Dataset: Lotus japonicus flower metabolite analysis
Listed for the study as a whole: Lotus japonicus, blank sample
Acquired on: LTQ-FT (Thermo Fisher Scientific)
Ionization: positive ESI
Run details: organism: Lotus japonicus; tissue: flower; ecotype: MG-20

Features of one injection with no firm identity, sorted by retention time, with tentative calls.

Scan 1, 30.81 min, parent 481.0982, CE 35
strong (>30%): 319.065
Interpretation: Tentatively Quercetagitrin, O=c1c(O)c(-c2ccc(O)c(O)c2)oc2cc(OC3OC(CO)C(O)C(O)C3O)c(O)c(O)c12 or a related isomer (C21H20O13, [M+H]+). Class: Flavonoids. This scan alone may not settle the call. (p = 0.60).
Possible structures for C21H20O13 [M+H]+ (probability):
Gossypin, O=c1c(O)c(-c2ccc(O)c(O)c2)oc2c(OC3OC(CO)C(O)C(O)C3O)c(O)cc(O)c12, p=0.16
Quercetagitrin, O=c1c(O)c(-c2ccc(O)c(O)c2)oc2cc(OC3OC(CO)C(O)C(O)C3O)c(O)c(O)c12, p=0.03
none of these, p=0.81

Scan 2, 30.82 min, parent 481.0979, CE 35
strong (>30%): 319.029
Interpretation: Tentatively Quercetagitrin, O=c1c(O)c(-c2ccc(O)c(O)c2)oc2cc(OC3OC(CO)C(O)C(O)C3O)c(O)c(O)c12 or a related isomer (C21H20O13, [M+H]+). Class: Flavonoids. This scan alone may not settle the call. (p = 0.60).
Possible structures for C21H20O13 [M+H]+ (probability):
Gossypin, O=c1c(O)c(-c2ccc(O)c(O)c2)oc2c(OC3OC(CO)C(O)C(O)C3O)c(O)cc(O)c12, p=0.16
Quercetagitrin, O=c1c(O)c(-c2ccc(O)c(O)c2)oc2cc(OC3OC(CO)C(O)C(O)C3O)c(O)c(O)c12, p=0.03
none of these, p=0.81

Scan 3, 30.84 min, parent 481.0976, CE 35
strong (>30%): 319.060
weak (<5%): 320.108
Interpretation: Tentatively Quercetagitrin, O=c1c(O)c(-c2ccc(O)c(O)c2)oc2cc(OC3OC(CO)C(O)C(O)C3O)c(O)c(O)c12 or a related isomer (C21H20O13, [M+H]+). Class: Flavonoids. This scan alone may not settle the call. (p = 0.60).
Possible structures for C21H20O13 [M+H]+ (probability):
Gossypin, O=c1c(O)c(-c2ccc(O)c(O)c2)oc2c(OC3OC(CO)C(O)C(O)C3O)c(O)cc(O)c12, p=0.16
Quercetagitrin, O=c1c(O)c(-c2ccc(O)c(O)c2)oc2cc(OC3OC(CO)C(O)C(O)C3O)c(O)c(O)c12, p=0.03
none of these, p=0.81

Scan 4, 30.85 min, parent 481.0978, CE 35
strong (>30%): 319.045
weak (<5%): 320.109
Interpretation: Tentatively Quercetagitrin, O=c1c(O)c(-c2ccc(O)c(O)c2)oc2cc(OC3OC(CO)C(O)C(O)C3O)c(O)c(O)c12 or a related isomer (C21H20O13, [M+H]+). Class: Flavonoids. This scan alone may not settle the call. (p = 0.60).
Possible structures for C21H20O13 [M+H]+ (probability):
Gossypin, O=c1c(O)c(-c2ccc(O)c(O)c2)oc2c(OC3OC(CO)C(O)C(O)C3O)c(O)cc(O)c12, p=0.16
Quercetagitrin, O=c1c(O)c(-c2ccc(O)c(O)c2)oc2cc(OC3OC(CO)C(O)C(O)C3O)c(O)c(O)c12, p=0.03
none of these, p=0.81

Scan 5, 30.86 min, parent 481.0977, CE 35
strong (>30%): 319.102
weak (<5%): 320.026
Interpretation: Ion formula probably C21H21O13+. This scan alone may not settle the call.

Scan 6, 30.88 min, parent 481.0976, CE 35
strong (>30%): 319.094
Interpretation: Tentatively Quercetagitrin, O=c1c(O)c(-c2ccc(O)c(O)c2)oc2cc(OC3OC(CO)C(O)C(O)C3O)c(O)c(O)c12 or a related isomer (C21H20O13, [M+H]+). Class: Flavonoids. This scan alone may not settle the call. (p = 0.60).
Possible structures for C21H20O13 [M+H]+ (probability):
Gossypin, O=c1c(O)c(-c2ccc(O)c(O)c2)oc2c(OC3OC(CO)C(O)C(O)C3O)c(O)cc(O)c12, p=0.16
Quercetagitrin, O=c1c(O)c(-c2ccc(O)c(O)c2)oc2cc(OC3OC(CO)C(O)C(O)C3O)c(O)c(O)c12, p=0.03
none of these, p=0.81

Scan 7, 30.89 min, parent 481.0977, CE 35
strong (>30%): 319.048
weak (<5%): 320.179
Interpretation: Tentatively Quercetagitrin, O=c1c(O)c(-c2ccc(O)c(O)c2)oc2cc(OC3OC(CO)C(O)C(O)C3O)c(O)c(O)c12 or a related isomer (C21H20O13, [M+H]+). Class: Flavonoids. This scan alone may not settle the call. (p = 0.60).
Possible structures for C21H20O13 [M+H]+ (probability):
Gossypin, O=c1c(O)c(-c2ccc(O)c(O)c2)oc2c(OC3OC(CO)C(O)C(O)C3O)c(O)cc(O)c12, p=0.16
Quercetagitrin, O=c1c(O)c(-c2ccc(O)c(O)c2)oc2cc(OC3OC(CO)C(O)C(O)C3O)c(O)c(O)c12, p=0.03
none of these, p=0.81

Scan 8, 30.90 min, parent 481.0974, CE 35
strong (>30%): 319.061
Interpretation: Tentatively Quercetagitrin, O=c1c(O)c(-c2ccc(O)c(O)c2)oc2cc(OC3OC(CO)C(O)C(O)C3O)c(O)c(O)c12 or a related isomer (C21H20O13, [M+H]+). Class: Flavonoids. This scan alone may not settle the call. (p = 0.60).
Possible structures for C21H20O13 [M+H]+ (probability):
Gossypin, O=c1c(O)c(-c2ccc(O)c(O)c2)oc2c(OC3OC(CO)C(O)C(O)C3O)c(O)cc(O)c12, p=0.16
Quercetagitrin, O=c1c(O)c(-c2ccc(O)c(O)c2)oc2cc(OC3OC(CO)C(O)C(O)C3O)c(O)c(O)c12, p=0.03
none of these, p=0.81

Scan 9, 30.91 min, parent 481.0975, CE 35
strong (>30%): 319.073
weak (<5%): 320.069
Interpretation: Ion formula probably C21H21O13+. This scan alone may not settle the call. Some main peaks are unassigned, so the spectrum may be mixed.

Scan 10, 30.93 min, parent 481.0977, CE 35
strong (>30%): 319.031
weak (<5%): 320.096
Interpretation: Tentatively Quercetagitrin, O=c1c(O)c(-c2ccc(O)c(O)c2)oc2cc(OC3OC(CO)C(O)C(O)C3O)c(O)c(O)c12 or a related isomer (C21H20O13, [M+H]+). Class: Flavonoids. This scan alone may not settle the call. (p = 0.60).
Possible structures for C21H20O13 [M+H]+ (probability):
Gossypin, O=c1c(O)c(-c2ccc(O)c(O)c2)oc2c(OC3OC(CO)C(O)C(O)C3O)c(O)cc(O)c12, p=0.16
Quercetagitrin, O=c1c(O)c(-c2ccc(O)c(O)c2)oc2cc(OC3OC(CO)C(O)C(O)C3O)c(O)c(O)c12, p=0.03
none of these, p=0.81

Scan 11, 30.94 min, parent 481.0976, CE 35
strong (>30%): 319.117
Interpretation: Tentatively Quercetagitrin, O=c1c(O)c(-c2ccc(O)c(O)c2)oc2cc(OC3OC(CO)C(O)C(O)C3O)c(O)c(O)c12 or a related isomer (C21H20O13, [M+H]+). Class: Flavonoids. This scan alone may not settle the call. (p = 0.60).
Possible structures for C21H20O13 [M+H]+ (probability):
Gossypin, O=c1c(O)c(-c2ccc(O)c(O)c2)oc2c(OC3OC(CO)C(O)C(O)C3O)c(O)cc(O)c12, p=0.16
Quercetagitrin, O=c1c(O)c(-c2ccc(O)c(O)c2)oc2cc(OC3OC(CO)C(O)C(O)C3O)c(O)c(O)c12, p=0.03
none of these, p=0.81

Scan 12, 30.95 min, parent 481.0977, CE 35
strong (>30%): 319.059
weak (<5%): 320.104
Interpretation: Tentatively Quercetagitrin, O=c1c(O)c(-c2ccc(O)c(O)c2)oc2cc(OC3OC(CO)C(O)C(O)C3O)c(O)c(O)c12 or a related isomer (C21H20O13, [M+H]+). Class: Flavonoids. This scan alone may not settle the call. (p = 0.60).
Possible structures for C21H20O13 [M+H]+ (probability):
Gossypin, O=c1c(O)c(-c2ccc(O)c(O)c2)oc2c(OC3OC(CO)C(O)C(O)C3O)c(O)cc(O)c12, p=0.16
Quercetagitrin, O=c1c(O)c(-c2ccc(O)c(O)c2)oc2cc(OC3OC(CO)C(O)C(O)C3O)c(O)c(O)c12, p=0.03
none of these, p=0.81

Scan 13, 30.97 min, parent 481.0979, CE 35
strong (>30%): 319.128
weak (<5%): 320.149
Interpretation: Ion formula probably C21H21O13+. This scan alone may not settle the call. Some main peaks are unassigned, so the spectrum may be mixed.

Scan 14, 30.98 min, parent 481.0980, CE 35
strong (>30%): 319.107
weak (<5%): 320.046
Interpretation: Ion formula probably C21H21O13+. This scan alone may not settle the call. Some main peaks are unassigned, so the spectrum may be mixed.

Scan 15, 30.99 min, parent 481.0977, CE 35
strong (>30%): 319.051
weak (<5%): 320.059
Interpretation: Ion formula C21H21O13+; adduct and structure open.
